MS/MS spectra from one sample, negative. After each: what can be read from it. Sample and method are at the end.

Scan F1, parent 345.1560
INTENSE, above 50% of base peak: 87.0093 [C3H3O3-]. MODERATE, 15-50%: 97.0667 [C6H9O-]; 113.0619 [C6H9O2-]; 280.9826; 345.1552 [precursor]. FAINT, below 15%: 53.9506; 57.0344 [C3H5O-]; 59.0136 [C2H3O2-]; 89.0250 [C3H5O3-]; 90.9344; 95.0510 [C6H7O-]; 99.0461 [C5H7O2-]; 112.9867; 143.0725; 145.0517 [C6H9O4-]; 159.0673 [C7H11O4-]; 210.1787; 335.2941.
Call: Ion formula probably C16H25O8-. The call may need more than this one scan. Estimated probability 0.66. Retention 0.9 min. Energy setting: 30.

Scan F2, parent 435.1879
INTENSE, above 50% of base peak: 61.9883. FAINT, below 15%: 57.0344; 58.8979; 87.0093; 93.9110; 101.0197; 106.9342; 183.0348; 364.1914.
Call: Small ions: 87.0093 C3H3O3-, 57.0344 C3H5O-. Retention 0.7 min. Energy setting: 30.

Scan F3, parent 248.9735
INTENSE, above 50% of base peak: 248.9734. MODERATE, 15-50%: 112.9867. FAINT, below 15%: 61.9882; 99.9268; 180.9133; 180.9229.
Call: Likely inorganic or metal-containing ion. Estimated probability 0.80. Retention 0.7 min. Energy setting: 30.

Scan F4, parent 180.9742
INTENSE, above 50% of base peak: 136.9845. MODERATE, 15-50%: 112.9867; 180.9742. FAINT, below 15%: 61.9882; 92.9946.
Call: Likely inorganic or metal-containing ion. Estimated probability 0.80. Retention 1.0 min. Energy setting: 30.

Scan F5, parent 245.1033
INTENSE, above 50% of base peak: 87.0094 [C3H3O3-]; 180.9902. MODERATE, 15-50%: 59.0137 [C2H3O2-]; 183.1031 [C10H15O3- loss of CH2O3]; 185.0827 [C9H13O4- loss of C2H4O2]; 245.1033 [precursor]. FAINT, below 15%: 57.0343 [C3H5O-]; 73.0296 [C3H5O2-]; 97.0669 [C6H9O-]; 99.0461 [C5H7O2-]; 143.0722 [C7H11O3-]; 155.1089; 187.0986; 201.0771 [C9H13O5- loss of C2H4O]; 201.1138 [C10H17O4- loss of CO2]; 204.9904; 224.9978.
Call: The ion is C11H17O6-. Estimated probability 1.00. The spectrum may be mixed. Retention 1.0 min. Energy setting: 30.

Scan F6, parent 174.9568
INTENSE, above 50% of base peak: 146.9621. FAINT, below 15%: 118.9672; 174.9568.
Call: Likely inorganic or metal-containing ion. Estimated probability 0.80. Retention 1.2 min. Energy setting: 30.

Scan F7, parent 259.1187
INTENSE, above 50% of base peak: 59.0136 [C2H3O2-]; 87.0094 [C3H3O3-]; 259.1187 [precursor]. MODERATE, 15-50%: 57.0344 [C3H5O-]; 69.9939; 99.0462; 111.0825 [C7H11O-]; 128.9761; 146.9394; 153.0930 [C9H13O2-]; 154.9934; 174.9996. FAINT, below 15%: 73.0297 [C3H5O2-]; 78.9594; 95.0512 [C6H7O-]; 97.0669 [C6H9O-]; 191.9470; 215.0926 [C10H15O5- loss of C2H4O].
Call: Ion formula probably C12H19O6-. Estimated probability 0.82. Retention 1.2 min. Energy setting: 30.

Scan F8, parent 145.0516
INTENSE, above 50% of base peak: 87.0094 [C3H3O3- loss of C3H6O]; 115.9217. MODERATE, 15-50%: 83.0507 [C5H7O- loss of CH2O3]; 101.0618 [C5H9O2- loss of CO2]; 145.0515 [precursor]. FAINT, below 15%: 57.0344; 116.9219; 116.9295; 127.0411 [C6H7O3- loss of H2O].
Call: Ion formula probably C6H9O4-. Estimated probability 0.90. Retention 1.2 min. Energy setting: 30.

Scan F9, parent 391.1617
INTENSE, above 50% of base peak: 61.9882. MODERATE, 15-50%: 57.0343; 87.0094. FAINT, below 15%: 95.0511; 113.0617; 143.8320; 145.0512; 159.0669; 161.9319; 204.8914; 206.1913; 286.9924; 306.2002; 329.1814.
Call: Small ions: 87.0094 C3H3O3-, 57.0343 C3H5O-. Retention 0.7 min. Energy setting: 30.

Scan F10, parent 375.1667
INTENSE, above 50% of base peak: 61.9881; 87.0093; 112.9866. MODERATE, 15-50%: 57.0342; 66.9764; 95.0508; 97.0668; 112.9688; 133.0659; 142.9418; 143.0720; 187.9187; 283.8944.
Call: Small ions: 143.0720 C7H11O3-, 95.0508 C6H7O-, 87.0093 C3H3O3-, 57.0342 C3H5O-. Retention 0.7 min. Energy setting: 30.

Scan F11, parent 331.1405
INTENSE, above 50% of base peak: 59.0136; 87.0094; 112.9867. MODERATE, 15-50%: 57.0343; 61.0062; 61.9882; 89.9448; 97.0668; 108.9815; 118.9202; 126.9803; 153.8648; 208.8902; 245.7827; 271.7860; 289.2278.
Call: Small ions: 87.0094 C3H3O3-, 59.0136 C2H3O2-, 57.0343 C3H5O-. Retention 1.0 min. Energy setting: 30.

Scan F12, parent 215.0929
INTENSE, above 50% of base peak: 171.1035 [C9H15O3- loss of CO2]; 215.0929 [precursor]. MODERATE, 15-50%: 57.0343 [C3H5O-]; 59.0137 [C2H3O2-]; 87.0093 [C3H3O3-]; 125.0982 [C8H13O- loss of C2H2O4]; 153.1293; 197.1188. FAINT, below 15%: 71.0140 [C3H3O2-]; 73.0296 [C3H5O2-]; 97.0668 [C6H9O-]; 109.0668 [C7H9O-]; 111.0461 [C6H7O2-]; 113.0617 [C6H9O2-]; 127.0410 [C6H7O3- loss of C4H8O2]; 153.0931 [C9H13O2- loss of CH2O3]; 157.0513 [C7H9O4- loss of C3H6O]; 197.0830 [C10H13O4- loss of H2O].
Call: Ion formula probably C10H15O5-. Estimated probability 0.84. The spectrum may be mixed. Retention 0.7 min. Energy setting: 30.

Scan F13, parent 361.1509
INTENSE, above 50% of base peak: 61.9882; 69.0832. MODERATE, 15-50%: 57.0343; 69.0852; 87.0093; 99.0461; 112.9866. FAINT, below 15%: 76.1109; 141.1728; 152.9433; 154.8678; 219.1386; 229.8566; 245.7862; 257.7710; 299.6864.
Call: Small ions: 87.0093 C3H3O3-, 57.0343 C3H5O-. Retention 0.7 min. Energy setting: 30.

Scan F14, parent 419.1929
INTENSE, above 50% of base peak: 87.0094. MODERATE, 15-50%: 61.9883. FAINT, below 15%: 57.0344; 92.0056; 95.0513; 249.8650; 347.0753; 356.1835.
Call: Small ions: 87.0094 C3H3O3-, 57.0344 C3H5O-. Retention 0.7 min. Energy setting: 30.

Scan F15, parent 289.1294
INTENSE, above 50% of base peak: 87.0094 [C3H3O3-]. MODERATE, 15-50%: 57.0344 [C3H5O-]; 59.0137 [C2H3O2-]; 71.0139 [C3H3O2-]; 97.0305 [C5H5O2-]; 97.0668 [C6H9O-]; 99.0461 [C5H7O2-]; 112.9866; 113.0620; 174.9566; 289.1296 [precursor]. FAINT, below 15%: 59.9850; 87.0458 [C4H7O2-]; 95.0511 [C6H7O-]; 101.0254 [C4H5O3-]; 158.9518; 158.9794; 185.0824 [C9H13O4-].
Call: Ion formula probably C13H21O7-. Estimated probability 0.72. Retention 0.7 min. Energy setting: 30.

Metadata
Organism or sample type: Homo sapiens
MS platform: Thermo Q Exactive Orbitrap
Study design: Untargeted lipidomics of MiaPaCa-2 pancreatic cancer cells compared between control and cystine limitation stress adapted (CLSA) cells. The study asks how chronic cystine limitation reprograms lipid metabolism.
Sample metadata: strain: MiaPaCa-2; material: pancreatic cancer cells; extract: methanol/MTBE/water lipid extraction (upper MTBE phase); chromatography: Reversed phase; Cadenza CD-C18 HPLC column (3.0 μm) 2.0 mm i.d. x 150 mm length (Imtakt, CD025)
Dataset: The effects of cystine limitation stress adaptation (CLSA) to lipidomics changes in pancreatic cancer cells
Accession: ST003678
